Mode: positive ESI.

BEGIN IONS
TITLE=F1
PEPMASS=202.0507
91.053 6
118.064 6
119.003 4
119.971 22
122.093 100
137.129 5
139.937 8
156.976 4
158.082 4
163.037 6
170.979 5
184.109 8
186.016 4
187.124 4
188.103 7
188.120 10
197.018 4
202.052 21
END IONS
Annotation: [M+Na]+ of C6H13NO3S, probably Cyclamate, O=S(=O)(O)NC1CCCCC1. (p = 0.79). Retention 0.8 min.
Candidates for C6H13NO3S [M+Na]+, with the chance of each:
- Cyclamate, O=S(=O)(O)NC1CCCCC1 (0.79)
- not listed (0.21)
Annotated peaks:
- 202.052: C6H13NNaO3S+ (precursor)
- 122.093: C6H13NNa+

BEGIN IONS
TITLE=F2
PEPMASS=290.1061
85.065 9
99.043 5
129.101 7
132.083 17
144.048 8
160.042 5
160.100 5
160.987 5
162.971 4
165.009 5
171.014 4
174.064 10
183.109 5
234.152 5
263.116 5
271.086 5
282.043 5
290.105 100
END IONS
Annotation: Losses from the precursor: C6H10O4 to 144.048. Fragments with one fitting formula: 85.065 C5H9O+. Retention 2.1 min.

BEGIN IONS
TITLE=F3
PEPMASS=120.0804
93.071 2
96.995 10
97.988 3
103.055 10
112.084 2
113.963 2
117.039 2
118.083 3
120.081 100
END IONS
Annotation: Ion formula C8H10N+; adduct and structure open. This scan alone may not settle the call. Retention 0.6 min.

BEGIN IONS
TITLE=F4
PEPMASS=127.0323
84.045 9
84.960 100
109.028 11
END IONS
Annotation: Reads as inorganic or metal-containing ion. This scan alone may not settle the call. (p = 0.75). Retention 1.3 min.

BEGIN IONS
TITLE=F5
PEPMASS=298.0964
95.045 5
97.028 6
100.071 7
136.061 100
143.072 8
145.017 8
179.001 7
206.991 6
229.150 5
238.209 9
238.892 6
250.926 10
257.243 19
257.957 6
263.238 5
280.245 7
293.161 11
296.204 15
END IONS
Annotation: [M+H]+ of C11H15N5O3S; a weak lead is 5'-methylthioadenosine, CSCC1OC(n2cnc3c(N)ncnc32)C(O)C1O or something close to it. This scan alone may not settle the call. (p = 0.65). Retention 1.1 min.
Candidates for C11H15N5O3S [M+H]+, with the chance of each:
- 5'-methylthioadenosine, CSCC1OC(n2cnc3c(N)ncnc32)C(O)C1O (0.21)
- not listed (0.79)
Annotated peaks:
- 136.061: C5H6N5+
- 97.028: C5H5O2+

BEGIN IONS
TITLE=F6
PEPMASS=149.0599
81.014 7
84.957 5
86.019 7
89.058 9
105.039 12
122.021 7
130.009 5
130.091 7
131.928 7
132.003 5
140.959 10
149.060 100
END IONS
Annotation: Ion C9H9O2+, likely [M+H]+ of C9H8O2; structure open. Retention 1.7 min.

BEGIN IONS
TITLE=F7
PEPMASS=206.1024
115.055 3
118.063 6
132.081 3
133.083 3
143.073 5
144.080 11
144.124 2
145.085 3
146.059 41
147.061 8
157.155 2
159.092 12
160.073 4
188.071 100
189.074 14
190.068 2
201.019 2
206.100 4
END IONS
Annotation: Fragments with one fitting formula: 144.080 C10H10N+. Retention 1.0 min.

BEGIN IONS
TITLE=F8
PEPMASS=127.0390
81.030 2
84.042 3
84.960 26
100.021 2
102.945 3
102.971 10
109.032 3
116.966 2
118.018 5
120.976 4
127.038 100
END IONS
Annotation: Best ion formula, uncertain: C6H7O3+. This scan alone may not settle the call. Retention 0.6 min.

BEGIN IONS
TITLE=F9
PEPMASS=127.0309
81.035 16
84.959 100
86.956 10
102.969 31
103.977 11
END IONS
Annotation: Reads as inorganic or metal-containing ion. This scan alone may not settle the call. (p = 0.76). Retention 1.7 min.

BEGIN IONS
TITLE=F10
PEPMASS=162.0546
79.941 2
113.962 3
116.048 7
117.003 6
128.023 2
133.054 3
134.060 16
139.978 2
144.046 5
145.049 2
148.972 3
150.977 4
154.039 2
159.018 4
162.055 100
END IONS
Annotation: Best ion formula, uncertain: C9H8NO2+. Possibly formed in the source. Retention 1.5 min.

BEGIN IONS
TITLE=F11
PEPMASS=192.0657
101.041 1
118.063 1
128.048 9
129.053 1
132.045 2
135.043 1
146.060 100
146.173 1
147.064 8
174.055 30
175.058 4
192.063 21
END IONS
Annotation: [M+H]+ of C10H9NO3, probably (2-oxo-2,3-dihydro-1H-indol-3-yl)acetic acid, O=C(O)CC1C(O)=Nc2ccccc21. Likely class: Indoles and derivatives. (p = 0.78). Retention 2.2 min.
Candidates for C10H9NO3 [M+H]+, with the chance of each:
- (2-oxo-2,3-dihydro-1H-indol-3-yl)acetic acid, O=C(O)CC1C(O)=Nc2ccccc21 (0.78)
- 4-hydroxy-1,2-dihydroquinoline-2-carboxylic acid, O=C(O)C1C=C(O)c2ccccc2N1 (0.03)
- not listed (0.19)
Annotated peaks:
- 192.063: C10H10NO3+ (precursor)
- 174.055: C10H8NO2+
- 146.060: C9H8NO+

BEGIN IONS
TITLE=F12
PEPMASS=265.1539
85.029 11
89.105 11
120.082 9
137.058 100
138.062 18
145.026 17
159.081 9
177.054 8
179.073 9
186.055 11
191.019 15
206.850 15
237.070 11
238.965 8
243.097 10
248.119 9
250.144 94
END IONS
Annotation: Ion formula C14H21N2O3+; adduct and structure open. This scan alone may not settle the call. Much of the strong signal is not assigned to this ion. Retention 1.1 min.

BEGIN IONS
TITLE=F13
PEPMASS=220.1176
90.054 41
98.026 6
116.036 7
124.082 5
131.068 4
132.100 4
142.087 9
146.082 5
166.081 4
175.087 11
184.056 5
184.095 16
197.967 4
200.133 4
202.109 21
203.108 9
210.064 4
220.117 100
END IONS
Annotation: Tentatively pantothenic acid, CC(C)(CO)C(O)C(=O)NCCC(=O)O (C9H17NO5, [M+H]+). Retention 0.6 min.

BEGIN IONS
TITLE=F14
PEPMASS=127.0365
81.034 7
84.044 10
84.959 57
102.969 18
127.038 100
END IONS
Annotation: Reads as inorganic or metal-containing ion. This scan alone may not settle the call. (p = 0.72). Retention 1.3 min.

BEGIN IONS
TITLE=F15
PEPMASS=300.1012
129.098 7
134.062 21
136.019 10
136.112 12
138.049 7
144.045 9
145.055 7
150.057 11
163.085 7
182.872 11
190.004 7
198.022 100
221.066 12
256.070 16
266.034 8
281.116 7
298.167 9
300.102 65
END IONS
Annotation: Best ion formula, uncertain: C12H18N3O4S+. This scan alone may not settle the call. (p = 0.70). Retention 1.6 min.
Candidates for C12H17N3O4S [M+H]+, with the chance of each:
- Imipenem, CC(O)C1C(=O)N2C(C(=O)O)=C(SCCNC=N)CC12 (0.21)
- not listed (0.79)
Annotated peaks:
- 300.102: C12H18N3O4S+ (precursor)
- 198.022: C8H8NO3S+
- 150.057: C5H12NO2S+
- 144.045: C9H6NO+
- 136.112: C9H14N+

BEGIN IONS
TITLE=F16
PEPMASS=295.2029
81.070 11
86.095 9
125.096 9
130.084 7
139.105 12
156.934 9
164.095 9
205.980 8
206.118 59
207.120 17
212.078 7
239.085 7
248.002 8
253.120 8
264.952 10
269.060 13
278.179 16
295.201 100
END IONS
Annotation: Best ion formula, uncertain: C16H27N2O3+. This scan alone may not settle the call. Retention 1.0 min.

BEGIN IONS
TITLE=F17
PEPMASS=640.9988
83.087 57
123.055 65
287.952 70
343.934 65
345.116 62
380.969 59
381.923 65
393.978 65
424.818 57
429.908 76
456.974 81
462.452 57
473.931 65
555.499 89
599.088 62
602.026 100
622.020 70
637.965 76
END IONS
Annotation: Reads as inorganic or metal-containing ion. (p = 0.65). Retention 1.0 min.

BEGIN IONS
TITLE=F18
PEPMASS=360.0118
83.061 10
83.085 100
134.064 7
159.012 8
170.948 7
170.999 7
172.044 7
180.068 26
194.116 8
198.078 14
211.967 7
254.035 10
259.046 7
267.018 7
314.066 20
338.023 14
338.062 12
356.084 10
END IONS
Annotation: Fragments with one fitting formula: 83.085 C6H11+, 83.061 C4H7N2+. Retention 0.9 min.

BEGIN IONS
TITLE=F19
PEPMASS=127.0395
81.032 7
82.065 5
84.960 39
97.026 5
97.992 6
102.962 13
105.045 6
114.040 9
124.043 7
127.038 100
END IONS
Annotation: Best ion formula, uncertain: C6H7O3+. This scan alone may not settle the call. Retention 1.6 min.

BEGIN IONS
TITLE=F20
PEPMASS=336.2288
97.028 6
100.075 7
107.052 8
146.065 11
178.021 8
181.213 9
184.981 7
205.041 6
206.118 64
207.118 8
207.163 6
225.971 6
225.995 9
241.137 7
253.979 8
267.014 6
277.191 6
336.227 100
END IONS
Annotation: Ion formula C18H30N3O3+; adduct and structure open. This scan alone may not settle the call. Retention 1.5 min.

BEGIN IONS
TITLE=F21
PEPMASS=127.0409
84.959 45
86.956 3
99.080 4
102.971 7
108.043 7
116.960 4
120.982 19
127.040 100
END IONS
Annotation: Reads as inorganic or metal-containing ion. This scan alone may not settle the call. (p = 0.78). Retention 1.2 min.

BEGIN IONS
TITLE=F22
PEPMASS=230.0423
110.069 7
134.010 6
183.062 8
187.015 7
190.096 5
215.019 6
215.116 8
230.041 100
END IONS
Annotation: Best ion formula, uncertain: C10H9NNaO4+. This ion alone may not settle the call. Retention 1.5 min.

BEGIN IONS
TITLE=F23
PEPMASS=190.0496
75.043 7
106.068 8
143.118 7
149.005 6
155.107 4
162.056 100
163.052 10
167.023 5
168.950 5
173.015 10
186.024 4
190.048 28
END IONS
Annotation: Ion formula C10H8NO3+; adduct and structure open. This scan alone may not settle the call. Retention 1.5 min.

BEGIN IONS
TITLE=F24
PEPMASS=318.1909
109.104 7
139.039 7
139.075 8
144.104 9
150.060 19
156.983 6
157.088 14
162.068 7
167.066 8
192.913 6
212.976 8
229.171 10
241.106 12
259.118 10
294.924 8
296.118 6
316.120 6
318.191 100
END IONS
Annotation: Ion formula C15H28NO6+; adduct and structure open. This scan alone may not settle the call. Retention 2.1 min.

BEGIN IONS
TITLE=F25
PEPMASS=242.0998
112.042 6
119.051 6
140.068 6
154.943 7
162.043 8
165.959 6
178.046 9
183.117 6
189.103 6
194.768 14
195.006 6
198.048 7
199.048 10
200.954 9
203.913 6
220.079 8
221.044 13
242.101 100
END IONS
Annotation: Ion formula C9H17NNaO5+; adduct and structure open. This ion alone may not settle the call. Retention 0.6 min.

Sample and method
Source: Homo sapiens
Mass spectrometer: impact
Preparation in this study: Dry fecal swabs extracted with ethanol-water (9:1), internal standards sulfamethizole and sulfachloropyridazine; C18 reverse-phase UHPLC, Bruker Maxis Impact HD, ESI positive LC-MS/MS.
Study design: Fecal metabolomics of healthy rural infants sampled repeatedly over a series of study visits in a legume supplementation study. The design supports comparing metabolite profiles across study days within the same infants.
Time: day 12
Clinical group: healthy
Extract: ethanol-water (9:1)
Method: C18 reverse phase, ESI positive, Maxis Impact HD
Material: feces
Dataset: Malawi Legume Study
